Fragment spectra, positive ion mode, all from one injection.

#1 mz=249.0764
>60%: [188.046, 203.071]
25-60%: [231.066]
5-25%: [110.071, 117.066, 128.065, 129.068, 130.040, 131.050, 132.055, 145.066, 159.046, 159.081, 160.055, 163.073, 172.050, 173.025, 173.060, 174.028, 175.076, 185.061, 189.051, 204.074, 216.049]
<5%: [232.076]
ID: Best ion formula, uncertain: C13H13O5+. This ion alone may not settle the call. Observed at 215 s.

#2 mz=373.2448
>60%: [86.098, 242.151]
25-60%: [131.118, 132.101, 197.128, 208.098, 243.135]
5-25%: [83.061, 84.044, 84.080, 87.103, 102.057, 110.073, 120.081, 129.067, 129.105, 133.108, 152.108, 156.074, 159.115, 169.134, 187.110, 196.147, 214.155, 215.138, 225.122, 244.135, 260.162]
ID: Tentatively Gln-Leu-Ile, CCC(C)C(NC(=O)C(CC(C)C)NC(=O)C(N)CCC(N)=O)C(=O)O or a related isomer (C17H32N4O5, [M+H]+). Observed at 216 s.
Annotated peaks: m/z 83.061 C4H7N2+ | m/z 84.044 C4H6NO+ | m/z 120.081 C8H10N+ | m/z 129.067 C5H9N2O2+ | m/z 131.118 C6H15N2O+ | m/z 152.108 C9H14NO+ | m/z 169.134 C9H17N2O+ | m/z 197.128 C10H17N2O2+ | m/z 214.155 C10H20N3O2+ | m/z 242.151 C11H20N3O3+ | m/z 243.135 C11H19N2O4+ | m/z 260.162 C11H22N3O4+

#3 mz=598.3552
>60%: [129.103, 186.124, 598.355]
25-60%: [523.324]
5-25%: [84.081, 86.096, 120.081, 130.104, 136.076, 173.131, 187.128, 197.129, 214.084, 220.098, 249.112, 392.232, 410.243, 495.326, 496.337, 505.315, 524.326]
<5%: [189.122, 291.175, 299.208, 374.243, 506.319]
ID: C27H48N7O8+; most likely C27H47N7O8 as [M+H]+. No structure assigned. Likely class: Polypeptides. Observed at 217 s.
Annotated peaks: m/z 84.081 C5H10N+ | m/z 86.096 C5H12N+ | m/z 120.081 C8H10N+ | m/z 129.103 C6H13N2O+ | m/z 136.076 C8H10NO+ | m/z 186.124 C8H16N3O2+ | m/z 197.129 C10H17N2O2+ | m/z 220.098 C12H14NO3+ | m/z 249.112 C14H17O4+ | m/z 291.175 C21H23O+ | m/z 392.232 C19H30N5O4+ | m/z 410.243 C19H32N5O5+ | m/z 505.315 C25H41N6O5+ loss of C2H7NO3 | m/z 523.324 C25H43N6O6+ loss of C2H5NO2 | m/z 598.355 C27H48N7O8+ (precursor)

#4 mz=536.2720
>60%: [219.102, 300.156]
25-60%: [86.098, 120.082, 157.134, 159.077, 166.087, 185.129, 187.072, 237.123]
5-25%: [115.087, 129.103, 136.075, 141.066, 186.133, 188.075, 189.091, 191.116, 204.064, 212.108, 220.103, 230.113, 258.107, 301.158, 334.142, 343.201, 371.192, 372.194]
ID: Best ion formula, uncertain: C25H38N5O8+. Observed at 218 s.
Annotated peaks: m/z 115.087 C5H11N2O+ | m/z 120.082 C8H10N+ | m/z 129.103 C6H13N2O+ | m/z 141.066 C6H9N2O2+ | m/z 157.134 C8H17N2O+ | m/z 159.077 C6H11N2O3+ | m/z 166.087 C9H12NO2+ | m/z 185.129 C9H17N2O2+ | m/z 187.072 C7H11N2O4+ | m/z 189.091 C12H13O2+ | m/z 212.108 C14H14NO+ | m/z 219.102 C13H15O3+ | m/z 237.123 C10H15N5O2+• | m/z 300.156 C13H22N3O5+ | m/z 371.192 C16H27N4O6+

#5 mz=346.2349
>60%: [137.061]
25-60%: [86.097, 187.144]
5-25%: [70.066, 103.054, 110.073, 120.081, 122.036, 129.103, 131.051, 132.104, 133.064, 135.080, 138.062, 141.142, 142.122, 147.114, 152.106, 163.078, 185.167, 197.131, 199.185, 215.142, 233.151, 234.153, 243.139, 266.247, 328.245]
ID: Tentatively Thr-Leu-Ile, CCC(C)C(NC(=O)C(CC(C)C)NC(=O)C(N)C(C)O)C(=O)O or a related isomer (C16H31N3O5, [M+H]+). This scan alone may not settle the call. Observed at 220 s.
Annotated peaks: m/z 70.066 C4H8N+ | m/z 86.097 C5H12N+ | m/z 103.054 C8H7+ | m/z 120.081 C8H10N+ | m/z 129.103 C6H13N2O+ | m/z 133.064 C9H9O+ | m/z 137.061 C8H9O2+ | m/z 147.114 C6H15N2O2+ | m/z 187.144 C9H19N2O2+ | m/z 215.142 C13H17N3+• | m/z 233.151 C10H21N2O4+

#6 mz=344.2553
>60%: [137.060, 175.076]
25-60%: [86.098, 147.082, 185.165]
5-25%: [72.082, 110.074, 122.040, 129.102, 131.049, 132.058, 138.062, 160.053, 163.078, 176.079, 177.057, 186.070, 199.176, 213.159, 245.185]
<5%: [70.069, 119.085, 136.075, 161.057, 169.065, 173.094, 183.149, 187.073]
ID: C17H34N3O4+; most likely C17H33N3O4 as [M+H]+. No structure assigned. This scan alone may not settle the call. Observed at 224 s.
Annotated peaks: m/z 72.082 C4H10N+ | m/z 86.098 C5H12N+ | m/z 119.085 C9H11+ | m/z 129.102 C6H13N2O+ | m/z 131.049 C7H5N3+• | m/z 132.058 C9H8O+• | m/z 136.075 C8H10NO+ | m/z 137.060 C8H9O2+ | m/z 160.053 C10H8O2+• | m/z 169.065 C12H9O+ | m/z 175.076 C11H11O2+ | m/z 183.149 C10H19N2O+ | m/z 185.165 C10H21N2O+

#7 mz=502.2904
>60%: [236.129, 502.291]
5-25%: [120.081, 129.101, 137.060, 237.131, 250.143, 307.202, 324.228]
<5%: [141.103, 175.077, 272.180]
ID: C27H40N3O6+; most likely C27H39N3O6 as [M+H]+. No structure assigned. Likely class: Phenols. Observed at 225 s.
Ranked candidates for C27H39N3O6 [M+H]+: COc1cc(CCC(=O)NCCCCNCCCNC(=O)CCc2ccc(O)c(OC)c2)ccc1O (in silico) 0.16 | COc1ccc(CCC(=O)NCCCCNCCCNC(=O)CCc2ccc(OC)c(O)c2)cc1O (in silico) 0.03 | not listed 0.81
Annotated peaks: m/z 120.081 C8H10N+ | m/z 137.060 C8H9O2+ | m/z 141.103 C7H13N2O+ | m/z 236.129 C13H18NO3+ | m/z 250.143 C14H20NO3+ | m/z 307.202 C17H27N2O3+ | m/z 324.228 C17H30N3O3+ | m/z 502.291 C27H40N3O6+ (precursor)

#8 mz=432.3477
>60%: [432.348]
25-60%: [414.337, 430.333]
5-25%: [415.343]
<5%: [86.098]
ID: C27H46NO3+; most likely C27H45NO3 as [M+H]+. No structure assigned. Observed at 233 s.

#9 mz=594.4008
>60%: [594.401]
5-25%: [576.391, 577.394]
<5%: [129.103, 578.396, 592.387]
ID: C33H56NO8+; most likely C33H55NO8 as [M+H]+. No structure assigned. Likely class: Steroids and steroid derivatives. This scan alone may not settle the call. Observed at 234 s.
Ranked candidates for C33H55NO8 [M+H]+: CC1CNC2(OC3CC4C5CCC6CC(OC7OC(CO)C(O)C(O)C7O)CCC6(C)C5CCC4(C)C3C2C)C(O)C1 (in silico) 0.16 | not listed 0.84
Annotated peaks: m/z 576.391 C33H54NO7+ loss of H2O | m/z 594.401 C33H56NO8+ (precursor)

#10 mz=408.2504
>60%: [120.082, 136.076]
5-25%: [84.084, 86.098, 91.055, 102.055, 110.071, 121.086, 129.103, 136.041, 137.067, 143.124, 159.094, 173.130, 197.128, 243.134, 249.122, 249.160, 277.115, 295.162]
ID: Tentatively Neurotensin 11-13, CCC(C)C(NC(=O)C(N)Cc1ccc(O)cc1)C(=O)NC(CC(C)C)C(=O)O or a related isomer (C21H33N3O5, [M+H]+). This scan alone may not settle the call. Observed at 235 s.
Ranked candidates for C21H33N3O5 [M+H]+: Tyr-Leu-Leu, CC(C)CC(NC(=O)C(CC(C)C)NC(=O)C(N)Cc1ccc(O)cc1)C(=O)O 0.16 | Neurotensin 11-13, CCC(C)C(NC(=O)C(N)Cc1ccc(O)cc1)C(=O)NC(CC(C)C)C(=O)O 0.10 | Tyr-Leu-Ile, CCC(C)C(NC(=O)C(CC(C)C)NC(=O)C(N)Cc1ccc(O)cc1)C(=O)O 0.04 | not listed 0.70
Annotated peaks: m/z 86.098 C5H12N+ | m/z 91.055 C7H7+ | m/z 102.055 C4H8NO2+ | m/z 110.071 C5H8N3+ | m/z 120.082 C8H10N+ | m/z 129.103 C6H13N2O+ | m/z 136.041 C7H6NO2+ | m/z 136.076 C8H10NO+ | m/z 173.130 C8H17N2O2+ | m/z 197.128 C10H17N2O2+ | m/z 243.134 C11H19N2O4+ | m/z 249.160 C14H21N2O2+

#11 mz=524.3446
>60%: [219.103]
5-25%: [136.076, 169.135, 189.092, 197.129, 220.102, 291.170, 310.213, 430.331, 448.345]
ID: C26H46N5O6+; most likely C26H45N5O6 as [M+H]+. No structure assigned. Likely class: Polypeptides. This scan alone may not settle the call. Observed at 237 s.
Ranked candidates for C26H45N5O6 [M+H]+: CC(C)CC(NC(=O)C(N)C(C)C)C(=O)N1CCCC1C(=O)NC(C(=O)N1CCCC1C(=O)O)C(C)C 0.48 | CCC(C)C(NC(=O)C(N)C(C)C)C(=O)N1CCCC1C(=O)NC(C(=O)N1CCCC1C(=O)O)C(C)C (in silico) 0.03 | not listed 0.49
Annotated peaks: m/z 136.076 C8H10NO+ | m/z 169.135 C9H17N2O+ | m/z 189.092 C12H13O2+ | m/z 197.129 C10H17N2O2+ | m/z 219.103 C13H15O3+ | m/z 310.213 C16H28N3O3+

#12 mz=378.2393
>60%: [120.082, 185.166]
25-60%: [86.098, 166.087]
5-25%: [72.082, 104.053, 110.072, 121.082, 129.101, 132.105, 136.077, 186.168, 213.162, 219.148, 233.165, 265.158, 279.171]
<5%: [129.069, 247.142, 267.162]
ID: Tentatively Val-Ile-Phe, CCC(C)C(NC(=O)C(N)C(C)C)C(=O)NC(Cc1ccccc1)C(=O)O or a related isomer (C20H31N3O4, [M+H]+). Likely class: Polypeptides. Observed at 238 s.
Ranked candidates for C20H31N3O4 [M+H]+: Val-Leu-Phe, CC(C)CC(NC(=O)C(N)C(C)C)C(=O)NC(Cc1ccccc1)C(=O)O 0.19 | Val-Ile-Phe, CCC(C)C(NC(=O)C(N)C(C)C)C(=O)NC(Cc1ccccc1)C(=O)O 0.08 | not listed 0.73
Annotated peaks: m/z 86.098 C5H12N+ | m/z 110.072 C5H8N3+ | m/z 120.082 C8H10N+ | m/z 129.069 C10H9+ | m/z 136.077 C8H10NO+ | m/z 166.087 C9H12NO2+ | m/z 185.166 C10H21N2O+ | m/z 213.162 C11H21N2O2+ | m/z 233.165 C14H21N2O+ | m/z 279.171 C15H23N2O3+ loss of C5H9NO

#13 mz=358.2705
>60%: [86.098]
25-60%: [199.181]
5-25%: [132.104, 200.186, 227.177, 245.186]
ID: Tentatively Leu-Leu-Ile, CCC(C)C(NC(=O)C(CC(C)C)NC(=O)C(N)CC(C)C)C(=O)O or a related isomer (C18H35N3O4, [M+H]+). This scan alone may not settle the call. Observed at 239 s.
Ranked candidates for C18H35N3O4 [M+H]+: Leu-leu-leu, CC(C)CC(N)C(=O)NC(CC(C)C)C(=O)NC(CC(C)C)C(=O)O 0.12 | Leu-Leu-Ile, CCC(C)C(NC(=O)C(CC(C)C)NC(=O)C(N)CC(C)C)C(=O)O 0.03 | Ile-Ile-Ile, CCC(C)C(N)C(=O)NC(C(=O)NC(C(=O)O)C(C)CC)C(C)CC 0.03 | not listed 0.82
Annotated peaks: m/z 86.098 C5H12N+ | m/z 199.181 C11H23N2O+ | m/z 227.177 C12H23N2O2+ | m/z 245.186 C12H25N2O3+

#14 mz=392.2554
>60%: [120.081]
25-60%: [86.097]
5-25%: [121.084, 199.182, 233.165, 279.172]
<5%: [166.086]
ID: Tentatively Phe-Leu-Ile, CCC(C)C(NC(=O)C(CC(C)C)NC(=O)C(N)Cc1ccccc1)C(=O)O or a related isomer (C21H33N3O4, [M+H]+). Likely class: Polypeptides. Observed at 249 s.
Annotated peaks: m/z 86.097 C5H12N+ | m/z 120.081 C8H10N+ | m/z 166.086 C9H12NO2+ | m/z 199.182 C11H23N2O+ | m/z 233.165 C14H21N2O+ | m/z 279.172 C15H23N2O3+

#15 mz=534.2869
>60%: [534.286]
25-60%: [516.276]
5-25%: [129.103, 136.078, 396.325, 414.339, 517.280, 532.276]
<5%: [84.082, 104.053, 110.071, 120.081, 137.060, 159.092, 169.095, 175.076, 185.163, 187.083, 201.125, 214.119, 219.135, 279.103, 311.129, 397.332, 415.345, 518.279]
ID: C27H45NNaO6S+; most likely C27H45NO6S as [M+Na]+. No structure assigned. Likely class: Steroids and steroid derivatives. This ion alone may not settle the call. Observed at 250 s.
Annotated peaks: m/z 84.082 C5H10N+ | m/z 104.053 C4H10NS+ | m/z 120.081 C8H10N+ | m/z 137.060 C8H9O2+ | m/z 175.076 C11H11O2+ | m/z 201.125 C12H18NaO+ | m/z 311.129 C14H24NaO4S+ | m/z 396.325 C25H43NNaO+ | m/z 516.276 C27H43NNaO5S+ loss of H2O | m/z 534.286 C27H45NNaO6S+ (precursor)

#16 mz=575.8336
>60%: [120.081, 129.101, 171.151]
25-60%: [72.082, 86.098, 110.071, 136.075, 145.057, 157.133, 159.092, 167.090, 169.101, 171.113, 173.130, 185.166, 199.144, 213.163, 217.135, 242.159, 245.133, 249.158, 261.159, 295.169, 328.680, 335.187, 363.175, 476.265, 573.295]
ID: Small ions: 169.101 C13H13+, 159.092 C10H11N2+, 120.081 C8H10N+, 86.098 C5H12N+, 72.082 C4H10N+. Often a marker: 159.092 (tryptophan immonium), 120.081 (phenylalanine immonium), 86.098 (leucine or isoleucine immonium); isomers are possible. No formula scored well. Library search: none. Observed at 251 s.

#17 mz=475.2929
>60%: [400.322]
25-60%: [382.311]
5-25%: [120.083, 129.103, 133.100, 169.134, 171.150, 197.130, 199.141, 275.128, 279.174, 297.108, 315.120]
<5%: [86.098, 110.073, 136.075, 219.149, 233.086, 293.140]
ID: Composition C25H39N4O5+; not identified further. This scan alone may not settle the call. Some main peaks are unassigned, so the spectrum may be mixed. Observed at 253 s.

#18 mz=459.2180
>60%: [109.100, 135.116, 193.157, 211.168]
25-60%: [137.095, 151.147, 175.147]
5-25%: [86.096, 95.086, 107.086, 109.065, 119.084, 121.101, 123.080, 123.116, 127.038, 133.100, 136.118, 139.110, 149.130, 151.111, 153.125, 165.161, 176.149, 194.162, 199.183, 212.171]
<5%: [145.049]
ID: Small ions: 121.101 C9H13+, 107.086 C8H11+, 95.086 C7H11+, 86.096 C5H12N+. No formula scored well. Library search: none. Observed at 262 s.

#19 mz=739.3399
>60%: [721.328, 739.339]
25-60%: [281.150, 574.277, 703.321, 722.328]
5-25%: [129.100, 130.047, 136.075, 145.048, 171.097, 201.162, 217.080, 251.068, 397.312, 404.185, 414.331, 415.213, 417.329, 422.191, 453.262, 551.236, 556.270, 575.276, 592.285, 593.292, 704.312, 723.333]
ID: Mass differences fit H2O to 721.328, 2 H2O to 703.321. No formula scored well. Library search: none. Observed at 263 s.

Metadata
Source given for the study: food metagenome
MS platform: maXis
Study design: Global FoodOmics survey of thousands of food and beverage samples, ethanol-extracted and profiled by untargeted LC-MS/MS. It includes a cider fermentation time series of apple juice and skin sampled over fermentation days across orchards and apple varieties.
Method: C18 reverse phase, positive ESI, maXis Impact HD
Extract: ethanol-water
Material: food
Project: GFOP - Food - Plate1-26;28
